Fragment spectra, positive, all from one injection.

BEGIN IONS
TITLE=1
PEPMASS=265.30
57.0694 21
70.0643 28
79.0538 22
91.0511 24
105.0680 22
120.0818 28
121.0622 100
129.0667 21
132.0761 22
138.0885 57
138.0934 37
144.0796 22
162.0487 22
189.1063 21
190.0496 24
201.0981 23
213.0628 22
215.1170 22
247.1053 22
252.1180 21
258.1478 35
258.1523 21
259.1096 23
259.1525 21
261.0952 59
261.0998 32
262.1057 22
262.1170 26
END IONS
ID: No formula scored well. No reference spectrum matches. RT = 11.8 min

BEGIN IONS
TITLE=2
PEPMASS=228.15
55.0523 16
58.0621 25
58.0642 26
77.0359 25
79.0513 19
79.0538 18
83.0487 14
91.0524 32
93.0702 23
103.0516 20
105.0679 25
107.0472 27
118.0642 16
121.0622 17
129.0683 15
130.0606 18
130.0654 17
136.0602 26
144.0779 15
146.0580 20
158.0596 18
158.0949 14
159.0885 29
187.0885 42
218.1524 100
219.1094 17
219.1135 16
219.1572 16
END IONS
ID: By mass alone: 130.0654 C9H8N+, 93.0702 C7H9+. Often a marker: 130.0654 (indole methylene); isomers are possible. No formula scored well. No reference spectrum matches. RT = 11.9 min

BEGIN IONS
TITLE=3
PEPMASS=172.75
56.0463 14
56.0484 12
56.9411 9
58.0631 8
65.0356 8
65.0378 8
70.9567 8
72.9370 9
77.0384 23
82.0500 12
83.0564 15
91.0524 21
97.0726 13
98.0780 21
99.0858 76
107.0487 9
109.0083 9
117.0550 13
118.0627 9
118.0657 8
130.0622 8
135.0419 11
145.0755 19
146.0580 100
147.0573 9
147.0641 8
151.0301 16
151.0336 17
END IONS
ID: No formula scored well. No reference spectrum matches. RT = 11.9 min

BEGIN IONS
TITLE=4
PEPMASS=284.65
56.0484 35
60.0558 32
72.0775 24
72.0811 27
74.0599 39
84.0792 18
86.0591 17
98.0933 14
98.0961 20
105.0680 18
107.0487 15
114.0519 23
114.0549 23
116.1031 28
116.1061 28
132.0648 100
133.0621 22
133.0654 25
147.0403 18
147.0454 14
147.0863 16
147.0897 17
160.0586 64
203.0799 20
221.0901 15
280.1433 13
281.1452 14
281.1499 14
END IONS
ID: By mass alone: 74.0599 C3H8NO+, 72.0811 C4H10N+. No formula scored well. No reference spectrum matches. RT = 11.9 min

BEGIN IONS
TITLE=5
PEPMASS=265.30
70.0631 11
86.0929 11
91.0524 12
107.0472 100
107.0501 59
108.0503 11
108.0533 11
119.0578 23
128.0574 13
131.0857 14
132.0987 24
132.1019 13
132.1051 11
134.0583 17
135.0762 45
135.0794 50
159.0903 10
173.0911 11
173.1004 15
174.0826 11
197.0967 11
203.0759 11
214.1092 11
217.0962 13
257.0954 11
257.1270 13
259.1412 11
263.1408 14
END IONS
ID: No formula scored well. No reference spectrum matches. RT = 11.9 min

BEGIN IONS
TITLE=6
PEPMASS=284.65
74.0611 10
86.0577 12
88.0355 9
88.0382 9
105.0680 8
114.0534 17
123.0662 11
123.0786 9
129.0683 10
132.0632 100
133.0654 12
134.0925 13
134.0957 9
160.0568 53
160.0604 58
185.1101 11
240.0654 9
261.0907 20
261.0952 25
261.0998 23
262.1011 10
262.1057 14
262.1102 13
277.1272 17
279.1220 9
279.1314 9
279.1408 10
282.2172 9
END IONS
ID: No formula scored well. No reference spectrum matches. RT = 11.8 min

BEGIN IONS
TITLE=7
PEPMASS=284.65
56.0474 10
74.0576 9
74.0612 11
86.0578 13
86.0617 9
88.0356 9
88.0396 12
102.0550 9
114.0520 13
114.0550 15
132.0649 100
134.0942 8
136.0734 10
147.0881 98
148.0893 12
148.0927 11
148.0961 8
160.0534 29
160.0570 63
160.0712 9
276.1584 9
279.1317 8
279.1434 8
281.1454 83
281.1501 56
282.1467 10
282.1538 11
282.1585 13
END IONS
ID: No formula scored well. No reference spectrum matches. RT = 11.8 min

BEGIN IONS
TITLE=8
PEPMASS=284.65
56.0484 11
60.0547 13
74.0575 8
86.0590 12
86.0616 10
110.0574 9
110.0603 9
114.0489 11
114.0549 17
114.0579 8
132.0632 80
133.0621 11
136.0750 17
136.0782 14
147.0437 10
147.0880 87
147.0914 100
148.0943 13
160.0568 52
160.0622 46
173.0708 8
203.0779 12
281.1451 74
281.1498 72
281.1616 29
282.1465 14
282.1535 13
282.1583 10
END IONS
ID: No formula scored well. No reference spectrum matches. RT = 11.9 min

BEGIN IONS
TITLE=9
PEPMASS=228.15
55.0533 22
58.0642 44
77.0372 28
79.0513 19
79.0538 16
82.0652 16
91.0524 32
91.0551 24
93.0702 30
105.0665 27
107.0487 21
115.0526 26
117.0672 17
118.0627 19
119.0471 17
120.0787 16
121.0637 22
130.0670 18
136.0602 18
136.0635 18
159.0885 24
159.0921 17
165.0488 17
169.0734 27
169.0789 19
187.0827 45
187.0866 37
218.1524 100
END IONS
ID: By mass alone: 159.0921 C10H11N2+, 93.0702 C7H9+, 82.0652 C5H8N+. Often a marker: 159.0921 (tryptophan immonium); isomers are possible. No formula scored well. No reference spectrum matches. RT = 11.9 min

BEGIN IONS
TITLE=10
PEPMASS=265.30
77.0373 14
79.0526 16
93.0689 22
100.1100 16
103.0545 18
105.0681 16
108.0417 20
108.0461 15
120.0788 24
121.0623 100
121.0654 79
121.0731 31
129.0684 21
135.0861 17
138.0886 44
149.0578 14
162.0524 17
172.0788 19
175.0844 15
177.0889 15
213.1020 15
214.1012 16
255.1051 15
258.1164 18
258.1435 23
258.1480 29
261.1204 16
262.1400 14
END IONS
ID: No formula scored well. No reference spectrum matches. RT = 11.8 min

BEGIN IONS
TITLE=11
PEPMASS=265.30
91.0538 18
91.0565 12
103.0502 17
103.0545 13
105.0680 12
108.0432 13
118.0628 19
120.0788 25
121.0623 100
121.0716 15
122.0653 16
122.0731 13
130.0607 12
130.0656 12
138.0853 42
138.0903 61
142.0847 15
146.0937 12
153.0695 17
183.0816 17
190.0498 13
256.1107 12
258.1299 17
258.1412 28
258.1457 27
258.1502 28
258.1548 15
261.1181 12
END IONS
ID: No formula scored well. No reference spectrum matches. RT = 11.8 min

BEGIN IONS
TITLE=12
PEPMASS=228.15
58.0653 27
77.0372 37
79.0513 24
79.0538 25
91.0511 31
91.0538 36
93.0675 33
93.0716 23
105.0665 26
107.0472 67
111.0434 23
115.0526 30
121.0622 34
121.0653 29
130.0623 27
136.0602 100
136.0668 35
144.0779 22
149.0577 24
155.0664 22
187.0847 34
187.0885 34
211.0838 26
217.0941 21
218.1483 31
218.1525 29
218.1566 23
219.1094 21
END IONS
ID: By mass alone: 58.0653 C3H8N+. No formula scored well. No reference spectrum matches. RT = 11.9 min

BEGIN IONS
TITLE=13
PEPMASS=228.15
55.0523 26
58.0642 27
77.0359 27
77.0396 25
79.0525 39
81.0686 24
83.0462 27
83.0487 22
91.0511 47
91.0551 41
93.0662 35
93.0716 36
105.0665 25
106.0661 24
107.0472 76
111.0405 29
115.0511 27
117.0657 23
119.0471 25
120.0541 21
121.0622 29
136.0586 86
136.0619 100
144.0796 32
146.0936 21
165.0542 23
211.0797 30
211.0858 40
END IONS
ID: No formula scored well. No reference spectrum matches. RT = 11.9 min

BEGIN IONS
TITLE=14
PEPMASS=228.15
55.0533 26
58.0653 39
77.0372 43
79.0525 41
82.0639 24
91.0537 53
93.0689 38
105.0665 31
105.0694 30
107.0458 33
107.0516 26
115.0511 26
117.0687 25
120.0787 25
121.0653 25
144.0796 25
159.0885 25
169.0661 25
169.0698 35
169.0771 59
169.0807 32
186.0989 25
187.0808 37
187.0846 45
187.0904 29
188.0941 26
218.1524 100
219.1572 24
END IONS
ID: By mass alone: 58.0653 C3H8N+. No formula scored well. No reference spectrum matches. RT = 11.9 min

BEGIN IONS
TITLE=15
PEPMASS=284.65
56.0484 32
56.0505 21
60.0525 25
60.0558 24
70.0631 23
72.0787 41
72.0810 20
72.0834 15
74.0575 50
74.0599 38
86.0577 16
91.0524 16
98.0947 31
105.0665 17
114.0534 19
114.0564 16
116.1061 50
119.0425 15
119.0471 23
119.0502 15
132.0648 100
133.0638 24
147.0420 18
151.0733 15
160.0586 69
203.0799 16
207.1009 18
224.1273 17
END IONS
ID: By mass alone: 74.0599 C3H8NO+, 72.0810 C4H10N+. No formula scored well. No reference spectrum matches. RT = 11.9 min

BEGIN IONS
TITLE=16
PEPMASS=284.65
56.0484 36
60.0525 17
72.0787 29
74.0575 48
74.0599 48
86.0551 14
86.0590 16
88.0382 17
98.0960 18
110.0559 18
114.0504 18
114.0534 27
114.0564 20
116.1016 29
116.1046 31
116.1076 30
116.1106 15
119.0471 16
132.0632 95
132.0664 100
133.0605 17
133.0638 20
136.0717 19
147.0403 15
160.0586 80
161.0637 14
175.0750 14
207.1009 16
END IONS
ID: By mass alone: 74.0599 C3H8NO+. No formula scored well. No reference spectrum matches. RT = 11.9 min

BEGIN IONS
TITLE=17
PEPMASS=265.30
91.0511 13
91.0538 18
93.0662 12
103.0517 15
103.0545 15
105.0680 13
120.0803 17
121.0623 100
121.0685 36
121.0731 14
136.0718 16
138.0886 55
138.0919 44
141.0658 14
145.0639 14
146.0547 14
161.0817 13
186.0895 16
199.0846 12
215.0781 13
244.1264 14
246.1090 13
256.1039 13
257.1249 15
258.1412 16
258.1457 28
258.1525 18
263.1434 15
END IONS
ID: No formula scored well. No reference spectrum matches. RT = 11.8 min

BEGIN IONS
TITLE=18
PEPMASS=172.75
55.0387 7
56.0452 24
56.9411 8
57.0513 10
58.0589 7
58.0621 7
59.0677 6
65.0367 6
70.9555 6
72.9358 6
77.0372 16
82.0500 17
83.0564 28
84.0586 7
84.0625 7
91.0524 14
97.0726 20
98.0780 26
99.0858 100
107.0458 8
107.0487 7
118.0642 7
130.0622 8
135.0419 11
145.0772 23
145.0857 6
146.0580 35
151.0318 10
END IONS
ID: No formula scored well. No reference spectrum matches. RT = 11.9 min

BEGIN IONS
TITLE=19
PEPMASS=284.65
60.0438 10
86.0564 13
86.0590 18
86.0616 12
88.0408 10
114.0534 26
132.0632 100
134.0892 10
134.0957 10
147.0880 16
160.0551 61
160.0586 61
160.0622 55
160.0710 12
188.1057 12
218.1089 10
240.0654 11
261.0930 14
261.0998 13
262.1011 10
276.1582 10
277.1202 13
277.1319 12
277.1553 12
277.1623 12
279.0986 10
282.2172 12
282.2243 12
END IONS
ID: No formula scored well. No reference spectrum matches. RT = 11.8 min

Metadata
Source given for the study: Water
Preparation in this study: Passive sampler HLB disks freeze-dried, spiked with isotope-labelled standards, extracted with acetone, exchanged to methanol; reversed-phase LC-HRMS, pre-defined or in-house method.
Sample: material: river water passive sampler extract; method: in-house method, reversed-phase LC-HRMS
Keywords: Network
Accession: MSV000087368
